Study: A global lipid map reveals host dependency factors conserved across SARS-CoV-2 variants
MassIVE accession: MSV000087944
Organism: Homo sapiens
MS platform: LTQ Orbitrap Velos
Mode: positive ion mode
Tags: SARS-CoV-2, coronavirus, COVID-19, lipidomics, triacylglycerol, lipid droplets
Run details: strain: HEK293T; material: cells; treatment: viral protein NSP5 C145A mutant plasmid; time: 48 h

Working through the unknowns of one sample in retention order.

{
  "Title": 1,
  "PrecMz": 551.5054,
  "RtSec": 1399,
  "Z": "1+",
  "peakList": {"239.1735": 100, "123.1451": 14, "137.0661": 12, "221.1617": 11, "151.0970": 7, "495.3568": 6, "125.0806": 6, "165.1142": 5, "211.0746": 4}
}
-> Ion formula probably C35H67O4+. This scan alone may not settle the call. Much of the strong signal is not assigned to this ion.

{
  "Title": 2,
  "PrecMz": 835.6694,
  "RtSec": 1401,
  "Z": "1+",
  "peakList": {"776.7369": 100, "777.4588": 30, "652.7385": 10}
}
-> Ion formula C47H93N2NaO6P+; adduct and structure open. This scan alone may not settle the call. Much of the strong signal is not assigned to this ion.

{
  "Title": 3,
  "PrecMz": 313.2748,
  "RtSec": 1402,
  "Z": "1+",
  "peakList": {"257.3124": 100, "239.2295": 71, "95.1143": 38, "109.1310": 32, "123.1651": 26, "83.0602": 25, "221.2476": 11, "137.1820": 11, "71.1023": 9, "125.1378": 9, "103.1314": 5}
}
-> Ion formula probably C19H37O3+. This scan alone may not settle the call. Much of the strong signal is not assigned to this ion.

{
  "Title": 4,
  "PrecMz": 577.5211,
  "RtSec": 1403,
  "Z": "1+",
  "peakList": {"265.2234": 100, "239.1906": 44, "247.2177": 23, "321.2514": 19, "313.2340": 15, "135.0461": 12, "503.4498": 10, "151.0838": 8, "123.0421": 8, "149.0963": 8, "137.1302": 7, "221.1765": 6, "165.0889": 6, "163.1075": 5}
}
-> Ion formula C37H69O4+; adduct and structure open. This scan alone may not settle the call. Much of the strong signal is not assigned to this ion.

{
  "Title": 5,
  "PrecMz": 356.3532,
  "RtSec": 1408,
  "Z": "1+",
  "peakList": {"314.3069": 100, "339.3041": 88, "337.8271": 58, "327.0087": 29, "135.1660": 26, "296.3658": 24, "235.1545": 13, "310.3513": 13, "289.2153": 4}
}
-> Ion C22H46NO2+, likely [M+H]+ of C22H45NO2; structure open. Much of the strong signal is not assigned to this ion.

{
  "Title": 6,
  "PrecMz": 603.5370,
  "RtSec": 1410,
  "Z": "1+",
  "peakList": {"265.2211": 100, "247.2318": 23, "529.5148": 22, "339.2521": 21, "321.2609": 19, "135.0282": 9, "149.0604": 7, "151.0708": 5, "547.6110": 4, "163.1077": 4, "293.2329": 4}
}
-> Ion formula probably C39H71O4+. This scan alone may not settle the call. Much of the strong signal is not assigned to this ion.

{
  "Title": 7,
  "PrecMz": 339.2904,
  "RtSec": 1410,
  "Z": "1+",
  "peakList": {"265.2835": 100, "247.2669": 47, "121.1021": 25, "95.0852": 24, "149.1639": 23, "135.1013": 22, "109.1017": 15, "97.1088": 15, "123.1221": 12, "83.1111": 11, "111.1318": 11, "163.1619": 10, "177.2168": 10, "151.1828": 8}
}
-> Ion formula probably C21H39O3+. May be an in-source fragment. Much of the strong signal is not assigned to this ion.

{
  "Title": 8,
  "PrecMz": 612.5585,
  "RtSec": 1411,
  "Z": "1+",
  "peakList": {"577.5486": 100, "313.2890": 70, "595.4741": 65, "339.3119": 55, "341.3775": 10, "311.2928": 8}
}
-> Ion formula probably C37H74NO5+.

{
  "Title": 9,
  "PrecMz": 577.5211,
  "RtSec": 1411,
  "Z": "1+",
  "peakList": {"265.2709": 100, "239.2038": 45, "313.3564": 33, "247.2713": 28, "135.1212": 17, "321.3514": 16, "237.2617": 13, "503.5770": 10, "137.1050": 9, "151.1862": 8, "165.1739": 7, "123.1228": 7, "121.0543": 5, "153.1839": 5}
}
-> Ion formula probably C37H69O4+. Much of the strong signal is not assigned to this ion.

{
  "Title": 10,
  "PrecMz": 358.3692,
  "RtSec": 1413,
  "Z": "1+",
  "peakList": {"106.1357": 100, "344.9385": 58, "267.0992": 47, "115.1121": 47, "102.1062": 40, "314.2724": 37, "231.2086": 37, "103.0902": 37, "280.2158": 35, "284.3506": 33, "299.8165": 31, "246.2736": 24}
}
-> Ion formula probably C22H48NO2+. Much of the strong signal is not assigned to this ion.

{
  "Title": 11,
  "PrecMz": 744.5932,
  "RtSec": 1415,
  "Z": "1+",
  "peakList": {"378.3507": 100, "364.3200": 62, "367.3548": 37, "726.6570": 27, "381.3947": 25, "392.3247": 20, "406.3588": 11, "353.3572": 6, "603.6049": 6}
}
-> Ion formula probably C42H83NO7P+. This scan alone may not settle the call.

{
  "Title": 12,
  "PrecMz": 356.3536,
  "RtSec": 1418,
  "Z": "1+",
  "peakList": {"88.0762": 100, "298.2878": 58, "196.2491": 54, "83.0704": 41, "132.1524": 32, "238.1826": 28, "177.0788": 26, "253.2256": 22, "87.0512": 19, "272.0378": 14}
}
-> Ion C22H46NO2+, likely [M+H]+ of C22H45NO2; structure open. Much of the strong signal is not assigned to this ion.

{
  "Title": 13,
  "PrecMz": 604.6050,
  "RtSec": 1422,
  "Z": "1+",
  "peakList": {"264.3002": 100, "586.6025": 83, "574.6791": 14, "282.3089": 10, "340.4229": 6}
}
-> Ion formula C40H78NO2+; adduct and structure open. This scan alone may not settle the call. Much of the strong signal is not assigned to this ion.

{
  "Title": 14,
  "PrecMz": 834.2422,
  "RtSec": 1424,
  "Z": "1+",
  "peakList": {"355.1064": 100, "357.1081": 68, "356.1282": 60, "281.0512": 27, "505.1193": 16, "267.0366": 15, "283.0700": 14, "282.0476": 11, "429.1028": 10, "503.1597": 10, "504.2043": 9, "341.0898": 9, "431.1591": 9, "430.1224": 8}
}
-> Likely siloxane background ion. This scan alone may not settle the call.

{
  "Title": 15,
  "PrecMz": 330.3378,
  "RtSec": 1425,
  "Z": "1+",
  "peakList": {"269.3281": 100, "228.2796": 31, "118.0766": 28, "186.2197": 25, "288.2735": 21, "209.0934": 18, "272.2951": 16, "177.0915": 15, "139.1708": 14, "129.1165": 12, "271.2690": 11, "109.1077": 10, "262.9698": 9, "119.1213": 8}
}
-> Ion formula C20H44NO2+; adduct and structure open.

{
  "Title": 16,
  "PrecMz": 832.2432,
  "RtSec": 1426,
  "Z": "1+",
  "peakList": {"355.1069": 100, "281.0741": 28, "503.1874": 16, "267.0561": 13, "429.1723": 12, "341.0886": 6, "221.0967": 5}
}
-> Likely siloxane background ion. This scan alone may not settle the call.

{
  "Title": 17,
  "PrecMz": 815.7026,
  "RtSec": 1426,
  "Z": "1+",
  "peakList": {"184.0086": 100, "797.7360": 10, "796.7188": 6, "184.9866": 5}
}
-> Ion formula probably C47H96N2O6P+.

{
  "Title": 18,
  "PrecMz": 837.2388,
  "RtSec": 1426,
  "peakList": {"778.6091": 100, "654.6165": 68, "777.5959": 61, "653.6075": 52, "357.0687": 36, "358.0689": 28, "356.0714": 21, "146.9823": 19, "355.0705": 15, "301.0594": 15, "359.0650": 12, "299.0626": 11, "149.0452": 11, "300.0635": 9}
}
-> By mass alone: 149.0452 C5H9O5+.

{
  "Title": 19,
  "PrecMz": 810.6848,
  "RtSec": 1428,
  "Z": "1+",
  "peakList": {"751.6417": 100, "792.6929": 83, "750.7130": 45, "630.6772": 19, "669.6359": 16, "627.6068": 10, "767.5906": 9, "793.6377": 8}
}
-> Ion formula probably C48H92NO8+. This scan alone may not settle the call.

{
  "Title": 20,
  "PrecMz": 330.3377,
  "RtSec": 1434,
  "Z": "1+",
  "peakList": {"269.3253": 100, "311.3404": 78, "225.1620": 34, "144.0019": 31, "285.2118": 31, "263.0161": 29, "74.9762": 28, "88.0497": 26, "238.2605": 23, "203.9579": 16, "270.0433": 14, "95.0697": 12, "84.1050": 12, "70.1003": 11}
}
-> Ion formula C20H44NO2+; adduct and structure open. Much of the strong signal is not assigned to this ion.

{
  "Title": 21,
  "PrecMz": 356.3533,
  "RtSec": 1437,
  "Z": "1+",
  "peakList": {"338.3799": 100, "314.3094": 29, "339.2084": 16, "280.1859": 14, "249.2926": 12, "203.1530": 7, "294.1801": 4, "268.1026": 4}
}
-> Ion formula C22H46NO2+; adduct and structure open. Much of the strong signal is not assigned to this ion.

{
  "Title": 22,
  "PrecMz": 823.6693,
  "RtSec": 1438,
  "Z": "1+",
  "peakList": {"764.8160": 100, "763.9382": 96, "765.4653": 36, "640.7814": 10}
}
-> Ion formula C46H93N2NaO6P+; adduct and structure open. This scan alone may not settle the call. Much of the strong signal is not assigned to this ion.

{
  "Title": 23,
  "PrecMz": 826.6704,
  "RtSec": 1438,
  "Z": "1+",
  "peakList": {"184.0741": [100, "C5H15NO4P+"], "766.5900": [28, "C45H83O7P+•"], "642.6077": 24, "146.9824": 19, "620.6087": 9, "767.5922": 9, "641.6050": [6, "C47H77+ (CH16NO7P lost)"], "643.6114": 6}
}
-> Ion C48H93NO7P+, likely [M+H]+ of C48H92NO7P; structure open.

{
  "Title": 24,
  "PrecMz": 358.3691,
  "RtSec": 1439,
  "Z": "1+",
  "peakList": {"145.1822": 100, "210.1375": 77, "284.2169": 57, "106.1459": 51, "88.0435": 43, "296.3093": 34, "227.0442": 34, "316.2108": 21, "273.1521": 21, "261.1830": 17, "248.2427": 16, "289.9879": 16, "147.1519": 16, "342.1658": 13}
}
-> Ion formula C22H48NO2+; adduct and structure open. Much of the strong signal is not assigned to this ion.

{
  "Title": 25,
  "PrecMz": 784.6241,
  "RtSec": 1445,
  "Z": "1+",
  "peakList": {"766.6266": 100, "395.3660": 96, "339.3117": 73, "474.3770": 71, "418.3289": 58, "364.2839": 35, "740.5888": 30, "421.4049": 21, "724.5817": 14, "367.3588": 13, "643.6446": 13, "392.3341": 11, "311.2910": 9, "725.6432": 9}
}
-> Ion formula probably C45H87NO7P+.

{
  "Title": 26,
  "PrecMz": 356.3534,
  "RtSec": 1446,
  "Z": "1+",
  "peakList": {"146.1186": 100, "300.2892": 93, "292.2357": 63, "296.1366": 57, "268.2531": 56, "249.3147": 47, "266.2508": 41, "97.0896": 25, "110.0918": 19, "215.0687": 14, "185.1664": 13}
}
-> Ion formula probably C22H46NO2+.

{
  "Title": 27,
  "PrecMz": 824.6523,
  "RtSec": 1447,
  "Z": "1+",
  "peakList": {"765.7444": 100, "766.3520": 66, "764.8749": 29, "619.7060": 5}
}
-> Ion formula probably C46H92NNaO7P+. Another ion of the same compound would help confirm this. Much of the strong signal is not assigned to this ion.

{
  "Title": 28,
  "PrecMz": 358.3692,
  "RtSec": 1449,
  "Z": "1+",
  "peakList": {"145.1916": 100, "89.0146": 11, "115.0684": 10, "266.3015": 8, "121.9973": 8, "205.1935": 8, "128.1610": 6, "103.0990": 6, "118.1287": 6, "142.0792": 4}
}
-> Ion formula probably C22H48NO2+. Much of the strong signal is not assigned to this ion.

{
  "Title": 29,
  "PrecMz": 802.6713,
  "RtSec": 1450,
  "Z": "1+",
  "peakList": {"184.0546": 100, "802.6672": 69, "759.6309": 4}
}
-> Ion formula probably C46H93NO7P+. This scan alone may not settle the call. Much of the strong signal is not assigned to this ion.
